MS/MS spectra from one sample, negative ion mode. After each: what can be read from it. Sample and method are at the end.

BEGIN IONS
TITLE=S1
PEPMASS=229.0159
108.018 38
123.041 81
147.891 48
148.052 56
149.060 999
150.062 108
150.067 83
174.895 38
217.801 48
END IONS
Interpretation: C9H9O5S-; most likely C9H10O5S as [M-H]-. No structure assigned. A better scan would help confirm this. Confidence 0.93. RT = 5.2 min CE 15.
Possible structures for C9H10O5S [M-H]- (probability): 13% [2-hydroxy-5-(prop-2-en-1-yl)phenyl]oxidanesulfonic acid, C=CCc1ccc(O)c(OS(=O)(=O)O)c1 | 6% 4-allylpyrocatechol sulfate, C=CCc1ccc(OS(=O)(=O)O)c(O)c1 | 81% other
Peaks: m/z 149.060 C9H9O2- (SO3 lost)

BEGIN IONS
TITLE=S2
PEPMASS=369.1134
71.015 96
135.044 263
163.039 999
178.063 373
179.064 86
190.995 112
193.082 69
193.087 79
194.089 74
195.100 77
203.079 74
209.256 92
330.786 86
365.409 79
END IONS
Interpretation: Ranked ion formulas (unconfirmed): C16H21N2O6S- 0.16. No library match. RT = 5.0 min CE 15.

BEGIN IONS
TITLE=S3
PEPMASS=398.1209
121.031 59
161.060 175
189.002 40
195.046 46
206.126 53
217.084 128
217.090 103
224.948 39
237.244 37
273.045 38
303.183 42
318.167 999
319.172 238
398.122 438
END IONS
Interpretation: Neutral losses: SO3 to 318.167. Ranked ion formulas (unconfirmed): C17H24N3O4S2- 0.36. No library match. RT = 5.0 min CE 15.

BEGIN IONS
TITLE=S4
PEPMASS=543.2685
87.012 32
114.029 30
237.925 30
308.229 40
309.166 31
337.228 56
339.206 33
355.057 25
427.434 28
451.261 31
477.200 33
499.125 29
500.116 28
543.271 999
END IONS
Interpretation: No confident formula. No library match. RT = 5.0 min CE 15.

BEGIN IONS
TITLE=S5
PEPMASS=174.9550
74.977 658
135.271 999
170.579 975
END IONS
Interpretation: Ion formula probably CH5O6P2-. A better scan would help confirm this. Much of the strong signal is not assigned to this ion. RT = 5.4 min CE 15.

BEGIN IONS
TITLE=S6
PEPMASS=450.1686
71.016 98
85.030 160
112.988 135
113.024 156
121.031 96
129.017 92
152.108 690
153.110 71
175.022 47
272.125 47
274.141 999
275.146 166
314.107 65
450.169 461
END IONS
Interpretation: No confident formula. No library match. RT = 5.1 min CE 15.

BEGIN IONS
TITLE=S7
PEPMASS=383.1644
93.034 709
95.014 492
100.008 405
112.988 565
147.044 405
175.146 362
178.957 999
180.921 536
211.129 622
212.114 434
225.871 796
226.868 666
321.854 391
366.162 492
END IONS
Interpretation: No confident formula. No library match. RT = 5.0 min CE 15.

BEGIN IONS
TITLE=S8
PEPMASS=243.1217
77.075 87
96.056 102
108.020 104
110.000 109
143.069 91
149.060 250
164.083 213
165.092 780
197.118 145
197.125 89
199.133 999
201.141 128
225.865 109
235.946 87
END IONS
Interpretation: Ion formula C12H19O5-; adduct and structure open. A better scan would help confirm this. Confidence 0.92. RT = 5.1 min CE 15.
Peaks: m/z 199.133 C11H19O3- (CO2 lost) | m/z 197.118 C11H17O3- (CH2O2 lost) | m/z 165.092 C10H13O2- (C2H6O3 lost) | m/z 149.060 C9H9O2- (C3H10O3 lost)

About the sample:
MS platform: Waters SYNAPT G2-S
